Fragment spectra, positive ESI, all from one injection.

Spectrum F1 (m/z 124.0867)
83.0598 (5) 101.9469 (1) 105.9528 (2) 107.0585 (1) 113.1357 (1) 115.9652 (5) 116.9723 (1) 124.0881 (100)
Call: The ion is C6H10N3+. A better scan would help confirm this. Observed at 532 s.

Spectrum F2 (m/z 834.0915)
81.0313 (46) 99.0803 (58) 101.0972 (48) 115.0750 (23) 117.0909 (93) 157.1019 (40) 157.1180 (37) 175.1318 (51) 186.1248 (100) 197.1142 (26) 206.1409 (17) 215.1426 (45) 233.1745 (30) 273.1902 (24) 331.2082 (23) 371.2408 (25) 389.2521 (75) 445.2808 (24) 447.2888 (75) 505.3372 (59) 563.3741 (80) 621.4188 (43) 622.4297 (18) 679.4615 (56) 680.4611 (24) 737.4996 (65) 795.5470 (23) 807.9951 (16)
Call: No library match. Formula: undetermined. Small ions: 117.0909 C6H13O2+, 115.0750 C6H11O2+, 99.0803 C6H11O+. Observed at 532 s.

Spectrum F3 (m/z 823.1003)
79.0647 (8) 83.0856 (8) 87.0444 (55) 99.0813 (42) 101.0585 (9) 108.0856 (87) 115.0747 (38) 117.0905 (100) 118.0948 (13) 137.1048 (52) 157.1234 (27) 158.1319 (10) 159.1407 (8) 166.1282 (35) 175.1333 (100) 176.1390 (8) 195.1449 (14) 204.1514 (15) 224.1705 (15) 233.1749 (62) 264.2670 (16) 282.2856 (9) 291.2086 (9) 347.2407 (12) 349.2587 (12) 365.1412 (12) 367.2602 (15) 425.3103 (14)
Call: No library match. Formula: undetermined. Small ions: 117.0905 C6H13O2+, 87.0444 C4H7O2+, 83.0856 C6H11+. Observed at 532 s.

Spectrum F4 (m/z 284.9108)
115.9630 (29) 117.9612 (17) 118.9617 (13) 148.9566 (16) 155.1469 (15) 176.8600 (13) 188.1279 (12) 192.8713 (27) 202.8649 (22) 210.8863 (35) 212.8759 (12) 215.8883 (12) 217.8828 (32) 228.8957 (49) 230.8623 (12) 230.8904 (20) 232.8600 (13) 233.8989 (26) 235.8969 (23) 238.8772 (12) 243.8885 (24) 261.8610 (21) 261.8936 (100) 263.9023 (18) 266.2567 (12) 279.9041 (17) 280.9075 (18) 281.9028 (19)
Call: Reads as inorganic or metal-containing ion. Confidence 0.65. Observed at 534 s.

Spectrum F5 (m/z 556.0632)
79.0646 (14) 81.0290 (13) 87.0440 (46)[C4H7O2+] 99.0810 (32)[C6H11O+] 100.0839 (11) 108.0863 (100) 115.0758 (28)[C6H11O2+] 117.0910 (81)[C6H13O2+] 137.1065 (10)[C8H13N2+] 157.1208 (16) 157.8818 (8) 159.1398 (11) 166.1270 (12) 175.1310 (26) 186.1211 (12)[C6H15F3N3+] 190.9357 (8) 195.1459 (17) 206.1365 (16) 215.1604 (13) 233.1721 (30) 236.9611 (7) 261.1162 (7) 367.2855 (8) 383.1367 (7) 387.2479 (8) 389.2519 (12) 447.2920 (13) 511.9741 (7)
Call: Tentative composition C22H18Cl2F6N3O3+. A better scan would help confirm this. Confidence 0.72. Observed at 534 s.
Chance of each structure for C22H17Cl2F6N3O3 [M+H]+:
- Fluralaner, Cc1cc(C2=NOC(c3cc(Cl)cc(Cl)c3)(C(F)(F)F)C2)ccc1C(=O)NCC(O)=NCC(F)(F)F (0.16)
- none of these (0.84)

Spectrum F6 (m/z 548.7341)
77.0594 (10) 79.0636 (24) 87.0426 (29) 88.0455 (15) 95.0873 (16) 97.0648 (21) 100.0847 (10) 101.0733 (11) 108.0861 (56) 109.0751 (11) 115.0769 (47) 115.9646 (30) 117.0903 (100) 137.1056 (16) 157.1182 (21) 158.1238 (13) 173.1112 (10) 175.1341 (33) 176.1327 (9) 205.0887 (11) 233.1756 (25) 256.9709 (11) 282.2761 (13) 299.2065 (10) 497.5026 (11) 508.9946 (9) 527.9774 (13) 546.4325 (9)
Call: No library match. Formula: undetermined. Small ions: 97.0648 C6H9O+, 77.0594 C3H9O2+. Observed at 535 s.

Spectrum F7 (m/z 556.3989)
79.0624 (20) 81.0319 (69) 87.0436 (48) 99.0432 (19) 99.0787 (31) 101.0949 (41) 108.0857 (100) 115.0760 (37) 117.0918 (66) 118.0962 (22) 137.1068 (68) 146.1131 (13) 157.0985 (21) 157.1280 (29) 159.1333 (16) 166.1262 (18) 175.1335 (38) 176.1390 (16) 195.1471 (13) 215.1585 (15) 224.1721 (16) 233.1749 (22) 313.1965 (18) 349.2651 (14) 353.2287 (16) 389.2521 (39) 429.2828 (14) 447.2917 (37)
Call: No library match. Formula: undetermined. Small ions: 137.1068 C8H13N2+, 87.0436 C4H7O2+. Observed at 535 s.

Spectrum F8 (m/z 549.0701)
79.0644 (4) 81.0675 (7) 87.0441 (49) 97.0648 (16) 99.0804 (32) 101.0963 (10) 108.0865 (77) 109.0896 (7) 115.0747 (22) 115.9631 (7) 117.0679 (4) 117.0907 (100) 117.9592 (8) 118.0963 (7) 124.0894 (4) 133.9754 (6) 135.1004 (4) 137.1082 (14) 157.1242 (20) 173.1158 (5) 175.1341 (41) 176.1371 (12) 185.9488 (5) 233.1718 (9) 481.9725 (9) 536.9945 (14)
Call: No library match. Formula: undetermined. Small ions: 117.0907 C6H13O2+, 101.0963 C6H13O+, 99.0804 C6H11O+, 97.0648 C6H9O+, 87.0441 C4H7O2+. Observed at 537 s.

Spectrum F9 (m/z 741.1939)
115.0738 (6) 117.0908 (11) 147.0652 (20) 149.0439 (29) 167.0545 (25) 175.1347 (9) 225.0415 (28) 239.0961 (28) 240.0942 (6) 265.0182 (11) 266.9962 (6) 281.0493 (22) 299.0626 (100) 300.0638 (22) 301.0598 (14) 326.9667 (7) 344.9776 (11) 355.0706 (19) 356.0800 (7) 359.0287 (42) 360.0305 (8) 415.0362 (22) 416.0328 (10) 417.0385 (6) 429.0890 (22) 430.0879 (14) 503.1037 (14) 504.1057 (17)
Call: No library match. Formula: undetermined. Small ions: 147.0652 C6H11O4+, 117.0908 C6H13O2+. Observed at 540 s.

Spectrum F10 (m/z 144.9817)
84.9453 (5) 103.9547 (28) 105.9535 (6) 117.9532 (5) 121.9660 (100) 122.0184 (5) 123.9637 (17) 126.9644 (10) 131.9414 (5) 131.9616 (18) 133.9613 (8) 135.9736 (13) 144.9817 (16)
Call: Reads as inorganic or metal-containing ion. Confidence 0.80. Observed at 540 s.

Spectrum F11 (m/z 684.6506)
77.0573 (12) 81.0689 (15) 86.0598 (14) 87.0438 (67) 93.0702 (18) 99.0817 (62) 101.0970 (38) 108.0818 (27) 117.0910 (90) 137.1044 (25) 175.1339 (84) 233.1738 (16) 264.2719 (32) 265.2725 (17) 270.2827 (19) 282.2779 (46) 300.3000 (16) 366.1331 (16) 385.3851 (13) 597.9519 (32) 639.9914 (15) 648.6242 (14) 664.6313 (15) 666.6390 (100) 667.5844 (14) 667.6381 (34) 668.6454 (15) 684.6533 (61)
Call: Probably Cer 42:0;O4, C42H85NO5, as [M+H]+. Observed at 543 s.

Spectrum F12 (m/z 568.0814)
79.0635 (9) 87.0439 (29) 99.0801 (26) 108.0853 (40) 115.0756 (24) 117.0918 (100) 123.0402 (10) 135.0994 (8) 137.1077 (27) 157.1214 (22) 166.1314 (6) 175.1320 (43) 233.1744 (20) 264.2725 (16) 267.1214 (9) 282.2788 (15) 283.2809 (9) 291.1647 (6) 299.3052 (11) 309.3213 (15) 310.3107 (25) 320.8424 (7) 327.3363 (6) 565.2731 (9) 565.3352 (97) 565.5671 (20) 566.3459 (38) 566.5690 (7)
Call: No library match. Formula: undetermined. Small ions: 137.1077 C8H13N2+, 115.0756 C6H11O2+, 99.0801 C6H11O+, 87.0439 C4H7O2+. Observed at 546 s.

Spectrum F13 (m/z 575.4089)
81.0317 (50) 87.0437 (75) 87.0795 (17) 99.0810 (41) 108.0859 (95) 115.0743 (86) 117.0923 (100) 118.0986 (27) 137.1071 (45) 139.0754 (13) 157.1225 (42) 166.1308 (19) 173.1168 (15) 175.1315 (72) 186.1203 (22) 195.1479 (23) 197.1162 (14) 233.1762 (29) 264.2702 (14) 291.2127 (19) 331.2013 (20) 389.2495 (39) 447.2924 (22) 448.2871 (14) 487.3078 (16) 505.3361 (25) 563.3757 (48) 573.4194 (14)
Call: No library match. Formula: undetermined. Small ions: 173.1168 C9H17O3+, 157.1225 C9H17O2+, 139.0754 C8H11O2+, 137.1071 C8H13N2+, 87.0437 C4H7O2+. Observed at 546 s.

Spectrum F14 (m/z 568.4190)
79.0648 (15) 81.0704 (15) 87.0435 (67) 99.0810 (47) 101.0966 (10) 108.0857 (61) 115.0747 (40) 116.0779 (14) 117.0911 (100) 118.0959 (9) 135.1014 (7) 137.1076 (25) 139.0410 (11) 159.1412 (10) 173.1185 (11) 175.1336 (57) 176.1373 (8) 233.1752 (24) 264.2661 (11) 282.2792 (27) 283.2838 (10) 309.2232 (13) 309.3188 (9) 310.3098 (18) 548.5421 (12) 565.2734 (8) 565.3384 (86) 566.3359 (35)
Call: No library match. Formula: undetermined. Small ions: 137.1076 C8H13N2+, 135.1014 C6H15O3+, 117.0911 C6H13O2+. Observed at 549 s.

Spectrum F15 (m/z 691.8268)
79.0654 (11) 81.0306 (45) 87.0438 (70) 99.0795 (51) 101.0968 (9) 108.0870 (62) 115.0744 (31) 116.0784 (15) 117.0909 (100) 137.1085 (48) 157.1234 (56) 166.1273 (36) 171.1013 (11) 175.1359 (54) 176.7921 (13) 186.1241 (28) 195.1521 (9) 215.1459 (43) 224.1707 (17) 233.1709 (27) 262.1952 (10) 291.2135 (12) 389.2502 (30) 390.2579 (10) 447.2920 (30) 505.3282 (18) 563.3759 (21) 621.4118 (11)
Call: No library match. Formula: undetermined. Small ions: 171.1013 C9H15O3+, 117.0909 C6H13O2+, 87.0438 C4H7O2+. Observed at 549 s.

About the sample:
Sample origin: Homo sapiens
Mass spectrometer: maXis
Preparation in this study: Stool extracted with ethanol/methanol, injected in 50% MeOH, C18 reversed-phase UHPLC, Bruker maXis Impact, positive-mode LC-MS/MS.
Material: stool
Extract: ethanol extraction
Recent antibiotic use: <1 month
Dataset: CMI - UVA Fecal Metabolomics 10.11.2018
Keywords: CMI, GNPS, Fecal, Metabolomics
